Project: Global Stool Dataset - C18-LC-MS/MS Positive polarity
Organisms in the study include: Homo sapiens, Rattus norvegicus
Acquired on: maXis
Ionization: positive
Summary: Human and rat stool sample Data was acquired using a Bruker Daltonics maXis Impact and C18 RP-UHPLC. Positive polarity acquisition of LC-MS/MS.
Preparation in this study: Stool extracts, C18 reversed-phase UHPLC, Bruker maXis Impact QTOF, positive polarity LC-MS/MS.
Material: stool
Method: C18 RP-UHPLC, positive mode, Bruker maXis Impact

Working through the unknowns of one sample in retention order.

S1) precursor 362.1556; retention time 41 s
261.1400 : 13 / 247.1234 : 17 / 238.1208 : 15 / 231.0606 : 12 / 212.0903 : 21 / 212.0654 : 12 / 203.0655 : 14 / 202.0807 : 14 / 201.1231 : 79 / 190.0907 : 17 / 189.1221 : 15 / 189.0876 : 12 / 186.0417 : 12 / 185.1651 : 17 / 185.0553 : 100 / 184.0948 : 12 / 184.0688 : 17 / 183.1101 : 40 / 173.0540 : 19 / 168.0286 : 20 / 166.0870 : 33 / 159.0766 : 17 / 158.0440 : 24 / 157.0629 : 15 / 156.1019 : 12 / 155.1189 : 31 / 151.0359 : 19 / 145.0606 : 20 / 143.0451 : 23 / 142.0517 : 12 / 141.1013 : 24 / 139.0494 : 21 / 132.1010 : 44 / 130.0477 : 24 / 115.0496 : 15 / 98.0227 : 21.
Neutral losses: C8H13NO5 to 159.0766. Tentative composition C14H24N3O8+. (p = 0.56).
Candidates for C14H23N3O8 [M+H]+, with the chance of each: 0.23 Asp-Asp-Leu, CC(C)CC(NC(=O)C(CC(=O)O)NC(=O)C(N)CC(=O)O)C(=O)O; 0.10 Asp-Asp-Ile, CCC(C)C(NC(=O)C(CC(=O)O)NC(=O)C(N)CC(=O)O)C(=O)O; 0.03 Asp-Leu-Asp, CC(C)CC(NC(=O)C(N)CC(=O)O)C(=O)NC(CC(=O)O)C(=O)O; 0.64 something else

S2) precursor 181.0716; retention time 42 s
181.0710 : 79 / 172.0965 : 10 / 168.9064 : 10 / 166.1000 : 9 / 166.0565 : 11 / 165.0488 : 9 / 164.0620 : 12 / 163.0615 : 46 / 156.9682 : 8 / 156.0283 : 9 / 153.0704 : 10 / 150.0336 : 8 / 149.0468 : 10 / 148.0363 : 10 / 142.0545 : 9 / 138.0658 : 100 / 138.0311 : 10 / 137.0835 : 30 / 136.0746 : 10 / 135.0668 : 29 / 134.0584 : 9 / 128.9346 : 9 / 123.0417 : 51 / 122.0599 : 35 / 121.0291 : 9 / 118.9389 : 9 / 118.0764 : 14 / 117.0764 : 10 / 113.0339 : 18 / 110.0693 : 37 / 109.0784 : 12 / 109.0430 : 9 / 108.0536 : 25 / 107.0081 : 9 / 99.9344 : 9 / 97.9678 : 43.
Neutral losses: H2O to 163.0615, HNCO to 138.0658, CH2O2 to 135.0668. Tentatively Theobromine, Cn1cnc2c1c(=O)[nH]c(=O)n2C (C7H8N4O2, [M+H]+). This scan alone may not settle the call. (p = 0.54).
Candidates for C7H8N4O2 [M+H]+, with the chance of each: 0.54 Theobromine, Cn1cnc2c1c(=O)[nH]c(=O)n2C; 0.46 something else

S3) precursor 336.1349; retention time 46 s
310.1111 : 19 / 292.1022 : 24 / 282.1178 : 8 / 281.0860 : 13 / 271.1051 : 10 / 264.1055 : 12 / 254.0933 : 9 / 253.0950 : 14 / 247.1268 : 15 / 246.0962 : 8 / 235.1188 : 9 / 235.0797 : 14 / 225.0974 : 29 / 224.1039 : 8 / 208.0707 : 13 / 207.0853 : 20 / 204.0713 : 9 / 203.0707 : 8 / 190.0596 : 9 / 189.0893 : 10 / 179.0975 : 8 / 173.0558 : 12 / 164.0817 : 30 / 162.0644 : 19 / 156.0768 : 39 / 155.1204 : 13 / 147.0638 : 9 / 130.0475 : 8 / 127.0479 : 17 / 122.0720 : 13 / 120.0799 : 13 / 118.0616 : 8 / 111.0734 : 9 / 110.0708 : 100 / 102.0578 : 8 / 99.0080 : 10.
Fragments with one fitting formula: 120.0799 C8H10N+, 99.0080 C4H3O3+.
